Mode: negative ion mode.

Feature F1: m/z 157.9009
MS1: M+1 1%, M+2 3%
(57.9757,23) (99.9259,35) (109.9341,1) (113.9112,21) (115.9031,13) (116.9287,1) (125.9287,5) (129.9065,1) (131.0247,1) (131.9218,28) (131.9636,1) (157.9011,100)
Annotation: Reads as inorganic or metal-containing ion. (p = 0.80). Elutes at 0.9 min. CE 40.

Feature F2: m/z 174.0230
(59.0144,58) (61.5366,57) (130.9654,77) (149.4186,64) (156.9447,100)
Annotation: Composition C6H8NO3S-; not identified further. A better scan would help confirm this. Much of the strong signal is not assigned to this ion. Elutes at 0.8 min. CE 30.

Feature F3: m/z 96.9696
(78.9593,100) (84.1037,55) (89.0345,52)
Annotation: Composition H2O4P-; not identified further. Possibly formed in the source. Elutes at 0.8 min. CE 30.

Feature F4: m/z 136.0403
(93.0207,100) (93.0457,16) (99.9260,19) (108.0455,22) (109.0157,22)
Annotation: Likely formula C7H7NO2 ([M-H]-, ion C7H6NO2-). The spectrum may be mixed. Elutes at 0.9 min. CE 30.

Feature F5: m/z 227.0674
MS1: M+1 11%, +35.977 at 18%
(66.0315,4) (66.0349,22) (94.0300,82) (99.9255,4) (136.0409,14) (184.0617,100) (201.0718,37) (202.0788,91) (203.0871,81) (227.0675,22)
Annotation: Ion formula probably C9H11N2O5-. The call may need more than this one scan. (p = 0.79). Elutes at 0.9 min. CE 40.
Peaks:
- 227.0675 precursor
- 184.0617 C8H10NO4- (loss of HNCO)
- 136.0409 C7H6NO2- (loss of C2H5NO3)
- 94.0300 C5H4NO-
- 66.0349 C4H4N-

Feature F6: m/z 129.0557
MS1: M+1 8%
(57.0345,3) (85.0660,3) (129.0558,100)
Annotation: Composition C6H9O3-; not identified further. A better scan would help confirm this. (p = 0.98). Elutes at 0.9 min. CE 30.
Peaks:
- 129.0558 precursor
- 85.0660 C5H9O- (loss of CO2)
- 57.0345 C3H5O- (loss of C3H4O2)

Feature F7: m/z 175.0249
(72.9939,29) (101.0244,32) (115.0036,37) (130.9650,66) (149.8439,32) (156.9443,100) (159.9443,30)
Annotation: Composition C6H7O6-; not identified further. Much of the strong signal is not assigned to this ion. Elutes at 0.9 min. CE 30.

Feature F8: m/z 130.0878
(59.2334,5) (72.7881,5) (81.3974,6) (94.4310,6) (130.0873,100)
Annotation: Ion formula probably C6H12NO2-. Possibly formed in the source. Elutes at 0.7 min. CE 20.

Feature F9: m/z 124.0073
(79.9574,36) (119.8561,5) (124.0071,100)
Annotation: Likely formula C2H7NO3S ([M-H]-, ion C2H6NO3S-). A better scan would help confirm this. (p = 0.87). Elutes at 0.8 min. CE 30.
Structure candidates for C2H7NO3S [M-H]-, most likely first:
- Taurine, NCCS(=O)(=O)O: 39%
- N-hydroxyethanesulfonimidic acid, CCS(=O)(O)=NO: 3%
- dimethylsulfamic acid, CN(C)S(=O)(=O)O: 3%
- not listed: 55%

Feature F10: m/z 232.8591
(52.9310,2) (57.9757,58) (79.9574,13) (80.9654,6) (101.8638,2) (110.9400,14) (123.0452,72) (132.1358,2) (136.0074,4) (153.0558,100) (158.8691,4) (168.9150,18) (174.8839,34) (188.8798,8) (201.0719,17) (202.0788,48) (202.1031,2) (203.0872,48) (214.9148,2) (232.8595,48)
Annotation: Unknown. Elutes at 0.9 min. CE 40.

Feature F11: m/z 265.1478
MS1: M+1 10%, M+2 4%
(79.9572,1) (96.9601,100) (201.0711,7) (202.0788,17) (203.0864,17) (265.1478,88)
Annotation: [M-H]- of C12H26O4S; probably Dodecyl sulfate, CCCCCCCCCCCCOS(=O)(=O)O or a near isomer. (p = 0.84). Elutes at 0.8 min. CE 40.
Peaks:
- 265.1478 precursor
- 96.9601 HO4S-
Structure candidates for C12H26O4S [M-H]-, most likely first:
- Dodecyl sulfate, CCCCCCCCCCCCOS(=O)(=O)O: 84%
- not listed: 16%

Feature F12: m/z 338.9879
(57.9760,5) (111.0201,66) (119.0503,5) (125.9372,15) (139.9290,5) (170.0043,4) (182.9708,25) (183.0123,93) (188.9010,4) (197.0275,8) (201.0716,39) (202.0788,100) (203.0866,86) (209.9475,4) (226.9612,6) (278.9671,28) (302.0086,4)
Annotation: Fragments with one fitting formula: 111.0201 C4H3N2O2-. The spectrum may be mixed. Elutes at 0.8 min. CE 50.

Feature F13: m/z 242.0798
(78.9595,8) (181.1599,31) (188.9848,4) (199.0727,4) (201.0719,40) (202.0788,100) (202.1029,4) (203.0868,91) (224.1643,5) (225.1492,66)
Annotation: Ion formula probably C7H17NO6P-. The call may need more than this one scan. Much of the strong signal is not assigned to this ion. Elutes at 0.7 min. CE 50.

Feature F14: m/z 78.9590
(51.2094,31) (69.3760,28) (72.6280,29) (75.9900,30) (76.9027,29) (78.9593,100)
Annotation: Composition O3P-; not identified further. Possibly formed in the source. The spectrum may be mixed. Elutes at 0.9 min. CE 30.

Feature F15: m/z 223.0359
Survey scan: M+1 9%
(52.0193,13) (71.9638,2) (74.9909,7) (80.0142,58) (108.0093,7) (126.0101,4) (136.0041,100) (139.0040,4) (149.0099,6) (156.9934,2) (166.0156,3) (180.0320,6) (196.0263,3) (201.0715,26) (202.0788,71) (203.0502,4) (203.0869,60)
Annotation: Fragments with one fitting formula: 80.0142 C4H2NO-, 52.0193 C3H2N-. Elutes at 1.0 min. CE 40.

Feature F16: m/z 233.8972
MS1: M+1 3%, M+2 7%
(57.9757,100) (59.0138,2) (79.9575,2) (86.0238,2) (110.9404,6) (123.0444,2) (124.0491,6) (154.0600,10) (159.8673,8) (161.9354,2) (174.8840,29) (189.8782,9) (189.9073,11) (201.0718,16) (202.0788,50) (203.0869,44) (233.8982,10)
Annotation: Reads as inorganic or metal-containing ion. (p = 0.80). Elutes at 0.9 min. CE 40.

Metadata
Mass spectrometer: Thermo Orbitrap Exploris 120
Run type: pooled QC
Sample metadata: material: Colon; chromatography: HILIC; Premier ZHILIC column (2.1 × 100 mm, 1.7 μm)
Data set: In Vivo Metabolic Flux Analysis of Glycolysis and the Pentose Phosphate Pathway Using U-¹³C-Glucose Stable Isotope Tracing
